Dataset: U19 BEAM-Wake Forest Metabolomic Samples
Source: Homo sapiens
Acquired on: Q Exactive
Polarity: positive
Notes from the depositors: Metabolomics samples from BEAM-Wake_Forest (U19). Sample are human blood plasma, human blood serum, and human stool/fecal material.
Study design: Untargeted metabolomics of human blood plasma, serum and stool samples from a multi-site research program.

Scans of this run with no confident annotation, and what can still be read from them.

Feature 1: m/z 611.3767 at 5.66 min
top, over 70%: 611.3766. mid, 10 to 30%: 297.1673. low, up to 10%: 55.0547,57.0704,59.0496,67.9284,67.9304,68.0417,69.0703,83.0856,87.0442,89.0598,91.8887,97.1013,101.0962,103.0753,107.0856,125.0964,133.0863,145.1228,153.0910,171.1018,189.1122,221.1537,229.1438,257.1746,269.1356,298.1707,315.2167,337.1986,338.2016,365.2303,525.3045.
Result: Ion C31H56NaO10+, likely [M+Na]+ of C31H56O10; structure open.
Annotated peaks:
  m/z 55.0547 C4H7+
  m/z 57.0704 C4H9+
  m/z 59.0496 C3H7O+
  m/z 69.0703 C5H9+
  m/z 83.0856 C6H11+
  m/z 87.0442 C4H7O2+
  m/z 89.0598 C4H9O2+
  m/z 97.1013 C7H13+
  m/z 101.0962 C6H13O+
  m/z 103.0753 C5H11O2+
  m/z 107.0856 C8H11+
  m/z 125.0964 C8H13O+
  m/z 133.0863 C6H13O3+
  m/z 145.1228 C8H17O2+
  m/z 153.0910 C9H13O2+
  m/z 171.1018 C9H15O3+
  m/z 189.1122 C9H17O4+
  m/z 221.1537 C14H21O2+
  m/z 229.1438 C12H21O4+
  m/z 257.1746 C14H25O4+
  m/z 269.1356 C12H22NaO5+
  m/z 297.1673 C14H26NaO5+
  m/z 315.2167 C17H31O5+
  m/z 337.1986 C17H30NaO5+
  m/z 365.2303 C19H34NaO5+
  m/z 525.3045 C26H46NaO9+ loss of C5H10O
  m/z 611.3766 C31H56NaO10+ (precursor)

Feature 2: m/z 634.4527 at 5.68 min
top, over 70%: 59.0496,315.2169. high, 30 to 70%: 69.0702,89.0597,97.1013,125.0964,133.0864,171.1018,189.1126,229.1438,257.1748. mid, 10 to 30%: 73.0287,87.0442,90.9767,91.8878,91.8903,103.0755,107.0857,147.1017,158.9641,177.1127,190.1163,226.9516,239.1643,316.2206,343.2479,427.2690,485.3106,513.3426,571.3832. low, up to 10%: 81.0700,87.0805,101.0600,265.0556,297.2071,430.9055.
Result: Ion C33H64NO10+, likely [M+NH4]+ of C33H60O10; structure open.
Annotated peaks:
  m/z 59.0496 C3H7O+
  m/z 69.0702 C5H9+
  m/z 73.0287 C3H5O2+
  m/z 81.0700 C6H9+
  m/z 87.0442 C4H7O2+
  m/z 87.0805 C5H11O+
  m/z 89.0597 C4H9O2+
  m/z 97.1013 C7H13+
  m/z 101.0600 C5H9O2+
  m/z 103.0755 C5H11O2+
  m/z 107.0857 C8H11+
  m/z 125.0964 C8H13O+
  m/z 133.0864 C6H13O3+
  m/z 147.1017 C7H15O3+
  m/z 171.1018 C9H15O3+
  m/z 177.1127 C8H17O4+
  m/z 189.1126 C9H17O4+
  m/z 229.1438 C12H21O4+
  m/z 239.1643 C14H23O3+
  m/z 257.1748 C14H25O4+
  m/z 265.0556 C9H13O9+
  m/z 297.2071 C17H29O4+
  m/z 315.2169 C17H31O5+
  m/z 343.2479 C19H35O5+

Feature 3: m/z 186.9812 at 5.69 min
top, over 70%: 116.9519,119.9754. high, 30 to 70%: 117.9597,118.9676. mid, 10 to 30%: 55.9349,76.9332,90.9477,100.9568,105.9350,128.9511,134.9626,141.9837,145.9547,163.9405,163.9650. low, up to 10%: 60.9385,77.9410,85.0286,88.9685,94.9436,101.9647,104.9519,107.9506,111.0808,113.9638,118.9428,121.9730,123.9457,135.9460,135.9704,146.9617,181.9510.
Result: Likely inorganic or metal-containing ion.

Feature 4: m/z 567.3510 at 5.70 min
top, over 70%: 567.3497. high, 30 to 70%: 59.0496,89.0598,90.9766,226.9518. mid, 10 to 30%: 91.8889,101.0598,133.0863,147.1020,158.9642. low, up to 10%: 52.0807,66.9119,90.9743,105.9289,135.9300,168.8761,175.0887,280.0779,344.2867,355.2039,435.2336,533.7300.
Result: Fragments with one fitting formula: 147.1020 C7H15O3+, 133.0863 C6H13O3+, 101.0598 C5H9O2+, 89.0598 C4H9O2+, 59.0496 C3H7O+. Possible markers: 133.0863 (polyethylene glycol unit), 89.0598 (polyethylene glycol unit).

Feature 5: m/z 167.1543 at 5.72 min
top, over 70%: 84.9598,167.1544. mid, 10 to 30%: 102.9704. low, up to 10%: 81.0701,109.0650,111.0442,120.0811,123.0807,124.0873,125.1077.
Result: Ion formula probably C10H19N2+. This spectrum alone may not be enough to confirm it. Much of the strong signal is not assigned to this ion.

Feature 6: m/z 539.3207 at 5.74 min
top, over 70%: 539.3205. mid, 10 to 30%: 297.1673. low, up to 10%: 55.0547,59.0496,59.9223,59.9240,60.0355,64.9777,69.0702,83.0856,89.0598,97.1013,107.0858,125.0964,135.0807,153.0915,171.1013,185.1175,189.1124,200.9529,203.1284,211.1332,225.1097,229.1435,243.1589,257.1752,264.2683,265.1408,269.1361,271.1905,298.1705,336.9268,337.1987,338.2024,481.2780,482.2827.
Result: Fragments with one fitting formula: 171.1013 C9H15O3+, 153.0915 C9H13O2+, 135.0807 C9H11O+, 125.0964 C8H13O+, 107.0858 C8H11+, 97.1013 C7H13+, 89.0598 C4H9O2+, 83.0856 C6H11+, 69.0702 C5H9+, 59.0496 C3H7O+, 55.0547 C4H7+. Possible markers: 89.0598 (polyethylene glycol unit).

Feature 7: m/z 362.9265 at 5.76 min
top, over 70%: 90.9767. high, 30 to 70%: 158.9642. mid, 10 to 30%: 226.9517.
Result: Reads as salt cluster ion (C5H5O10Na6+).

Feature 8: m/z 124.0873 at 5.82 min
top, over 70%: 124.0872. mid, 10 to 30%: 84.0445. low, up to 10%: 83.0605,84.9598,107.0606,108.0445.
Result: Ion formula probably C6H10N3+.
